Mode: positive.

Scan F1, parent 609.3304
1. 180.1022,10000 "C10H14NO2+"
2. 303.1711,3574 "C17H23N2O3+"
3. 484.2459,1338
4. 181.1056,1250
5. 304.1743,823
6. 182.0814,762 "C9H12NO3+"
7. 124.0762,640 "C7H10NO+"
8. 287.1398,499 "C16H19N2O3+"
9. 485.2482,446
10. 164.0712,439 "C9H10NO2+"
11. 317.1509,367
Likely formula C33H44N4O7 ([M+H]+, ion C33H45N4O7+). (p = 0.87). It comes off at 305 s.
Structure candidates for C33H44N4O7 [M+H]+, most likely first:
  30% CCC1=C(C)C(Cc2[nH]c(Cc3[nH]c(CC4NC(=O)C(C)=C4CCO)c(C)c3CCC(=O)O)c(CCC(=O)O)c2C)NC1=O
  4% CC=C1C(=O)NC(Cc2[nH]c(Cc3[nH]c(=CC4NC(=O)C(C)C4CC)c(=CO)c3CCC(=O)O)c(CCC(=O)O)c2C)C1C
  4% CCC1C(=O)NC(Cc2[nH]c(Cc3[nH]c(C=C4NC(=O)C(C)C4CC)c(C)c3CCC(=O)O)c(CCC(=O)O)c2C)C1=CO
  62% other

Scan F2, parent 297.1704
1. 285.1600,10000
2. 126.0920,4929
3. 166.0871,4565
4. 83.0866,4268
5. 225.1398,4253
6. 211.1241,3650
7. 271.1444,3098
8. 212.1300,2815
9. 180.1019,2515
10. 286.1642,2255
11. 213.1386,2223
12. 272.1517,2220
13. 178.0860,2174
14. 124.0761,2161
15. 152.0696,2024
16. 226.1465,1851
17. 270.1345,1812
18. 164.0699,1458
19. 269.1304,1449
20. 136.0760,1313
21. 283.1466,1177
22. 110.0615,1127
Low-mass fragments fit 83.0866 C6H11+. Formula: undetermined. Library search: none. It comes off at 280 s.

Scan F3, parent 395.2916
1. 330.2432,10000 "C21H32NO2+ (loss of CH7NO2)"
2. 359.2698,8984 "C22H35N2O2+ (loss of 2 H2O)"
3. 393.2271,7959
4. 377.2808,7056 "C22H37N2O3+ (loss of H2O)"
5. 245.1908,5928 "C17H25O+"
6. 273.1864,4575
7. 175.0759,4541 "C11H11O2+"
8. 147.0806,4485 "C10H11O+"
9. 163.0756,4353 "C10H11O2+"
10. 151.0753,4023 "C9H11O2+"
11. 175.1135,3574 "C12H15O+"
12. 157.1019,3555 "C12H13+"
13. 360.2587,3408 "C22H34NO3+ (loss of H2O + NH3)"
14. 161.0971,3381 "C11H13O+"
15. 227.1784,3157 "C12H23N2O2+"
16. 395.2889,2930 "precursor"
17. 189.0914,2791 "C12H13O2+"
18. 171.1166,2773 "C13H15+"
19. 81.0707,2700 "C6H9+"
20. 149.0968,2490 "C10H13O+"
21. 255.1756,2490
22. 189.1281,2280 "C13H17O+"
Likely formula C22H38N2O4 ([M+H]+, ion C22H39N2O4+). (p = 0.75). It comes off at 319 s.

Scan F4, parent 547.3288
1. 298.1683,10000
2. 422.2451,6240
3. 547.3322,5234 "precursor"
4. 272.1511,3035
5. 297.1615,2981
6. 299.1722,1946
7. 423.2501,1792
8. 545.3184,1642
9. 180.1025,817 "C10H14NO2+"
10. 271.1453,774 "C16H19N2O2+"
11. 126.0925,706 "C7H12NO+"
12. 335.1825,604
13. 424.2540,570
14. 273.1556,566
15. 420.2302,563
16. 421.2352,482 "C27H33O4+"
17. 225.1395,369
18. 125.0953,346
19. 435.2368,328
20. 255.1507,305
Likely formula C32H42N4O4 ([M+H]+, ion C32H43N4O4+). This scan alone may not settle the call. (p = 0.71). It comes off at 296 s.

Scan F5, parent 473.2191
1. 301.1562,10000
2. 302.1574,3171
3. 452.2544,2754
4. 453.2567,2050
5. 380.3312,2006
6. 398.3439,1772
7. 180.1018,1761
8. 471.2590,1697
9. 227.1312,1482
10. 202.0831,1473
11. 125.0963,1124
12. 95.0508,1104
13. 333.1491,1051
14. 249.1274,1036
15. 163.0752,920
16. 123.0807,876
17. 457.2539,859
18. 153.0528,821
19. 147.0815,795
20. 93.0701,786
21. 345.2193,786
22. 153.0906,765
Tentative composition C26H33O8+. This spectrum alone may not be enough to confirm it. Some main peaks are unassigned, so the spectrum may be mixed. It comes off at 303 s.

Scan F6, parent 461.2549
1. 95.0496,10000 "C6H7O+"
2. 407.2211,9224 "C26H31O4+ (loss of 3 H2O)"
3. 461.2529,8081 "precursor"
4. 389.2109,6099 "C26H29O3+ (loss of H8O4)"
5. 180.1019,4961
6. 361.2166,4680 "C25H29O2+"
7. 459.2368,4456
8. 133.1017,4163 "C10H13+"
9. 159.0804,4097 "C11H11O+"
10. 157.1021,4031 "C12H13+"
11. 349.1803,4006 "C23H25O3+"
12. 305.1531,3999
13. 121.1016,3962 "C9H13+"
14. 379.2264,3936 "C25H31O3+ (loss of CH6O4)"
15. 319.1683,3850
16. 251.1443,3799 "C18H19O+"
17. 145.0649,3774 "C10H9O+"
18. 425.2336,3772 "C26H33O5+ (loss of 2 H2O)"
19. 229.0869,3745 "C14H13O3+"
20. 185.0963,3662 "C13H13O+"
21. 95.0863,3638 "C7H11+"
22. 237.1283,3596 "C17H17O+"
Likely formula C26H36O7 ([M+H]+, ion C26H37O7+). (p = 0.74). It comes off at 318 s.
Structure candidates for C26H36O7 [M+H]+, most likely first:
  13% Tridesacetoxykhivorin, CC1(C)C(O)CC(O)C2(C)C1CC(O)C1(C)C2CCC2(C)C(c3ccoc3)OC(=O)C3OC321
  4% CC1(C)C(O)CC(O)C2(C)C1CC(=O)C1(C)C2CCC2(C)C(c3ccoc3)OC(=O)CC21O
  83% other

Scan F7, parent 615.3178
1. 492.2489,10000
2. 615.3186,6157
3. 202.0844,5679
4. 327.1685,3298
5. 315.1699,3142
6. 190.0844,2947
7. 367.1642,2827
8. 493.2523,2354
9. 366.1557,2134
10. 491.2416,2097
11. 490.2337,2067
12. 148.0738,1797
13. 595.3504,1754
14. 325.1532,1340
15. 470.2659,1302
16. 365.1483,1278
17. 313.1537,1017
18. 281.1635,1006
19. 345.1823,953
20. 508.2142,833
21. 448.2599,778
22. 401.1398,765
Tentatively Urobilinogen, CCC1=C(C)C(Cc2[nH]c(Cc3[nH]c(CC4NC(=O)C(C)=C4CC)c(C)c3CCC(=O)O)c(CCC(=O)O)c2C)NC1=O (C33H44N4O6, [M+Na]+). (p = 0.53). It comes off at 280 s.
Structure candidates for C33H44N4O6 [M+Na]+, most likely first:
  53% Urobilinogen, CCC1=C(C)C(Cc2[nH]c(Cc3[nH]c(CC4NC(=O)C(C)=C4CC)c(C)c3CCC(=O)O)c(CCC(=O)O)c2C)NC1=O
  7% CCC1=C(C)C(Cc2[nH]c(Cc3[nH]c(CC4NC(=O)C(CC)=C4C)c(C)c3CCC(=O)O)c(CCC(=O)O)c2C)NC1=O
  40% other

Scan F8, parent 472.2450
1. 469.2872,10000
2. 287.1404,6812 "C16H19N2O3+"
3. 472.2431,5664 "precursor"
4. 347.1607,5654 "C18H23N2O5+"
5. 470.2845,5029
6. 458.3629,4792
7. 157.0622,3660 "C6H9N2O3+"
8. 180.1040,3088 "C10H14NO2+"
9. 412.2223,2659 "C23H30N3O4+ (loss of C2H4O2)"
10. 125.0951,2551
11. 209.1184,2415 "C12H17O3+"
12. 227.1794,2400 "C17H23+"
13. 141.0673,2371 "C6H9N2O2+"
14. 149.0972,2371 "C10H13O+"
15. 348.1673,2235
16. 285.1316,2206 "C14H21O6+"
17. 288.1415,2056
18. 345.1384,1970
19. 168.1033,1733 "C9H14NO2+"
20. 251.1298,1719 "C14H19O4+"
21. 269.1349,1655
22. 195.1026,1611 "C11H15O3+"
Likely formula C25H33N3O6 ([M+H]+, ion C25H34N3O6+). Class: Tetrapyrroles and derivatives. This scan alone may not settle the call. (p = 0.86). It comes off at 296 s.

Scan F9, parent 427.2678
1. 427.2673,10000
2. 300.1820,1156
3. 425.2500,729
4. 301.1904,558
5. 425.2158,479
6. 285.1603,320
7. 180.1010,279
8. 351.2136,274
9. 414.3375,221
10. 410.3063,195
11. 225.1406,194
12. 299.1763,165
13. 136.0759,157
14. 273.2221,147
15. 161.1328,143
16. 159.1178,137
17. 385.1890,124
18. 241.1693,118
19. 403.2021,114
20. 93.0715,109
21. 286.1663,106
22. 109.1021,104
Low-mass fragments fit 109.1021 C8H13+, 93.0715 C7H9+. Formula: undetermined. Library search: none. It comes off at 302 s.

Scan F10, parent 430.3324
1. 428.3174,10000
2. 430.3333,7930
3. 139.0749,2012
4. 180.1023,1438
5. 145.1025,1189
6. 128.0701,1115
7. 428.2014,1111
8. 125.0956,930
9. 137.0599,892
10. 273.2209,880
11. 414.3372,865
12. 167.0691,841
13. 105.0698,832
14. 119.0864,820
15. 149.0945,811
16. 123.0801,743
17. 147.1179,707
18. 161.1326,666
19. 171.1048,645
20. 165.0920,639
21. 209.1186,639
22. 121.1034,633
Tentative composition C27H44NO3+. It comes off at 293 s.

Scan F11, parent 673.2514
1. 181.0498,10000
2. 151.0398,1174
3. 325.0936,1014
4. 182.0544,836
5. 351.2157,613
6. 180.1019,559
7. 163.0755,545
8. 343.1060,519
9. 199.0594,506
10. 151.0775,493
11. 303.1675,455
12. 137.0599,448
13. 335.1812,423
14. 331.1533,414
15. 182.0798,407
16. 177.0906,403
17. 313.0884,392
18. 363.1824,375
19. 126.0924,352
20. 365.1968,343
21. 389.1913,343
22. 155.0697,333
Formula: undetermined. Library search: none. It comes off at 274 s.

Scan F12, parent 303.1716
1. 243.1495,10000 "C15H19N2O+ (loss of C2H4O2)"
2. 123.0441,2153 "C7H7O2+"
3. 303.1724,1965 "precursor"
4. 215.1179,1423 "C13H15N2O+ (loss of C4H8O2)"
5. 244.1543,1302
6. 230.1415,1196
7. 228.1260,1141
8. 112.0761,1122 "C6H10NO+"
9. 148.0759,953 "C9H10NO+"
10. 166.0872,928 "C9H12NO2+"
11. 229.1320,778 "C14H17N2O+ (loss of C3H6O2)"
12. 179.1306,768
13. 124.0756,750 "C7H10NO+"
14. 215.1543,617 "C14H19N2+ (loss of C3H4O3)"
15. 214.1120,587
16. 226.1225,577 "C15H16NO+ (loss of C2H7NO2)"
17. 138.0919,486 "C8H12NO+"
18. 274.1312,455
19. 164.1078,447 "C10H14NO+"
20. 227.1200,404 "C14H15N2O+ (loss of C3H8O2)"
21. 288.1454,375
22. 180.1031,360
Tentatively CCC1=C(C)C(=O)NC1=Cc1[nH]c(C)c(CCC(=O)O)c1C or a related isomer (C17H22N2O3, [M+H]+). (p = 0.51). It comes off at 322 s.
Structure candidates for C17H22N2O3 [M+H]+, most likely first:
  20% CCC1=C(C)C(=O)NC1=Cc1[nH]c(C)c(CCC(=O)O)c1C
  4% CCC1=C(CC)C(=Cc2[nH]cc(CCC(=O)O)c2C)NC1=O
  3% CCC1=C(C)C(=O)NC1=Cc1cc(C)c(CCCC(=O)O)[nH]1
  73% other

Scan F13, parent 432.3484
1. 414.3377,10000 "C27H44NO2+ (loss of H2O)"
2. 415.3410,3203
3. 430.3331,1749
4. 112.0762,1538 "C6H10NO+"
5. 416.3426,558
6. 432.3495,546 "precursor"
7. 161.1333,410 "C12H17+"
8. 180.1028,304
Tentatively CC1CNC2C(C)C3C(CC4C5CCC6CC(O)CCC6(C)C5CCC43C)OC2(O)C1 or a related isomer (C27H45NO3, [M+H]+). (p = 0.51). It comes off at 304 s.
Structure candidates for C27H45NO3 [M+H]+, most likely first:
  35% CC1CNC2C(C)C3C(CC4C5CCC6CC(O)CCC6(C)C5CCC43C)OC2(O)C1
  6% CC1CNC2(CC1O)OC1CC3C4CCC5CC(O)CCC5(C)C4CCC3(C)C1C2C
  3% Peimine, CC1CCC2N(C1)CC1C3CC4C(CC(O)C5CC(O)CCC54C)C3CCC1C2(C)O
  56% other

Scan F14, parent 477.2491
1. 477.2483,10000 "precursor"
2. 381.2061,9565 "C24H29O4+ (loss of C2H8O4)"
3. 399.2167,6587 "C24H31O5+ (loss of C2H6O3)"
4. 475.2331,5088
5. 95.0499,4404 "C6H7O+"
6. 321.1851,4128
7. 363.1953,4041 "C24H27O3+"
8. 339.1966,3623 "C22H27O3+"
9. 335.2003,3621 "C23H27O2+"
10. 185.0966,3215 "C13H13O+"
11. 337.1795,3210
12. 157.1017,3125 "C12H13+"
13. 145.1002,3047 "C11H13+"
14. 353.2117,2947 "C23H29O3+"
15. 227.1407,2800
16. 171.1150,2727
17. 159.0803,2725 "C11H11O+"
18. 237.1279,2678 "C17H17O+"
19. 199.1108,2651 "C14H15O+"
20. 173.0964,2620 "C12H13O+"
21. 293.1913,2571 "C21H25O+"
22. 171.0809,2532 "C12H11O+"
Likely formula C26H36O8 ([M+H]+, ion C26H37O8+). (p = 0.85). It comes off at 292 s.

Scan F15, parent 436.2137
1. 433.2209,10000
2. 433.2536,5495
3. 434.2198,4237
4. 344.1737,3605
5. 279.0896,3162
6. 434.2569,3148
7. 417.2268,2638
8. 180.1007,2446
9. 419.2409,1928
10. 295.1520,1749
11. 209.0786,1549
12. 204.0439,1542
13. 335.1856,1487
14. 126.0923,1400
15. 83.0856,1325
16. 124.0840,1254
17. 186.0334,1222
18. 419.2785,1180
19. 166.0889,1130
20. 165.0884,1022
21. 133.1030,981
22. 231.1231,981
Low-mass fragments fit 83.0856 C6H11+. Formula: undetermined. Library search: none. It comes off at 293 s.

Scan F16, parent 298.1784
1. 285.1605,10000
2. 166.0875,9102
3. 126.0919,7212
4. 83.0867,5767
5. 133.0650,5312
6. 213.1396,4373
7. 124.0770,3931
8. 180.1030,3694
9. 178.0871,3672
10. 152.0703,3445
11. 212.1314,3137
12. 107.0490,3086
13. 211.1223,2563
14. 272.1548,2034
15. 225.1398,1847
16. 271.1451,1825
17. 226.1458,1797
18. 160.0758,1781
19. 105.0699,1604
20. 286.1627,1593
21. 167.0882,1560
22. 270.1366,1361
Low-mass fragments fit 83.0867 C6H11+. Formula: undetermined. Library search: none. It comes off at 283 s.

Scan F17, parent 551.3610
1. 426.2769,10000
2. 551.3607,5889 "precursor"
3. 301.1917,5811 "C18H25N2O2+"
4. 427.2795,3120
5. 300.1833,1902
6. 549.3046,1367
7. 302.1959,1304
8. 549.3652,1000
9. 299.1766,905 "C18H23N2O2+"
10. 126.0924,419 "C7H12NO+"
11. 425.2676,365
12. 261.1106,359
13. 428.2827,345
Tentative composition C32H47N4O4+. (p = 0.50). It comes off at 312 s.

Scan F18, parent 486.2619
1. 486.2616,10000
2. 361.1773,7910
3. 346.1535,3140
4. 345.1453,2247 "C18H21N2O5+"
5. 362.1796,1921
6. 182.0822,1619 "C9H12NO3+"
7. 180.1027,1151 "C10H14NO2+"
8. 426.2408,1110 "C24H32N3O4+ (loss of C2H4O2)"
9. 301.1562,1078 "C17H21N2O3+"
10. 329.1515,1055
11. 483.2458,913
12. 359.1625,862
13. 347.1566,851
14. 140.1071,665 "C8H14NO+"
15. 287.1408,636 "C16H19N2O3+"
16. 285.1229,598 "C16H17N2O3+"
17. 126.0915,570 "C7H12NO+"
18. 286.1310,568 "C13H20NO6+"
19. 303.1714,529 "C17H23N2O3+"
20. 273.1258,521 "C15H17N2O3+"
21. 484.2545,402
22. 360.1680,400
Likely formula C26H35N3O6 ([M+H]+, ion C26H36N3O6+). (p = 0.76). It comes off at 318 s.

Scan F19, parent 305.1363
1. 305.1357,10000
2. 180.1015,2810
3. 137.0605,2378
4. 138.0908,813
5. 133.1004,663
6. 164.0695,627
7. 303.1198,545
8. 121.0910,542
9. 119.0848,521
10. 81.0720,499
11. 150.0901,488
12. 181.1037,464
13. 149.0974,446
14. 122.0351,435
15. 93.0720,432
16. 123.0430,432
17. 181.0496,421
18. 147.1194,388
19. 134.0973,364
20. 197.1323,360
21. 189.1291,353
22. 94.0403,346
Low-mass fragments fit 93.0720 C7H9+, 81.0720 C6H9+. Formula: undetermined. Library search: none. It comes off at 274 s.

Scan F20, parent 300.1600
1. 243.1497,10000
2. 123.0445,6313 "C7H7O2+"
3. 169.0651,5186 "C12H9O+"
4. 112.0767,3586 "C6H10NO+"
5. 141.0702,2988 "C11H9+"
6. 179.1302,2017
7. 215.1168,1863
8. 138.0918,1461 "C8H12NO+"
9. 215.0708,1360 "C13H11O3+ (loss of C5H11N)"
10. 197.0593,1342 "C13H9O2+"
11. 166.0867,1313 "C9H12NO2+"
12. 164.1067,1272 "C10H14NO+"
13. 228.1261,1272
14. 230.1411,1249
15. 131.0493,1077 "C9H7O+"
16. 215.1535,884
17. 214.1095,816
18. 187.0754,812 "C12H11O2+"
19. 226.1216,784 "C15H16NO+ (loss of C3H6O2)"
20. 229.1324,781
21. 124.0768,775 "C7H10NO+"
22. 170.0689,765
Tentative composition C18H22NO3+. (p = 0.69). It comes off at 322 s.

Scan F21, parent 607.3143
1. 180.1021,10000 "C10H14NO2+"
2. 303.1711,5337 "C17H23N2O3+"
3. 317.1495,2427
4. 330.0987,1257 "C17H16NO6+"
5. 181.1052,1169
6. 304.1742,1022
7. 315.1344,757
8. 124.0764,647 "C7H10NO+"
9. 482.2325,537
10. 318.1523,510
11. 482.1453,469
12. 182.0815,424 "C9H12NO3+"
13. 319.1650,364
14. 607.3191,355 "precursor"
15. 301.1553,353
Likely formula C33H42N4O7 ([M+H]+, ion C33H43N4O7+). (p = 0.88). It comes off at 296 s.

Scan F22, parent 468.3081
1. 468.3079,10000 "precursor"
2. 110.0718,4111 "C5H8N3+"
3. 156.0769,3979 "C6H10N3O2+"
4. 180.1021,3730 "C10H14NO2+"
5. 422.3025,2761 "C23H40N3O4+ (loss of CH2O2)"
6. 465.2476,1232
7. 423.3037,870
8. 347.1601,701
9. 303.1712,625
10. 466.2497,521
11. 424.3172,468 "C23H42N3O4+ (loss of CO2)"
12. 157.0798,354
13. 449.2512,329
14. 95.0612,323 "C5H7N2+"
15. 466.2858,301
16. 351.1801,282 "C19H27O6+"
17. 111.0755,274
18. 168.0666,240 "C8H10NO3+"
19. 112.0876,230 "C5H10N3+"
20. 277.2184,211 "C18H29O2+"
21. 109.1016,210 "C8H13+"
22. 155.1062,207 "C9H15O2+"
Likely formula C24H41N3O6 ([M+H]+, ion C24H42N3O6+). This scan alone may not settle the call. (p = 0.76). It comes off at 277 s.

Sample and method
Organism: Homo sapiens
Instrument: maXis
Preparation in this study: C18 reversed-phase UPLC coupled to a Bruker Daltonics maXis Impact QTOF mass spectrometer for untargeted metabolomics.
Method: C18 RP-UPLC, Bruker maXis Impact
Study: ONR Fecal match - ONR Plasma match
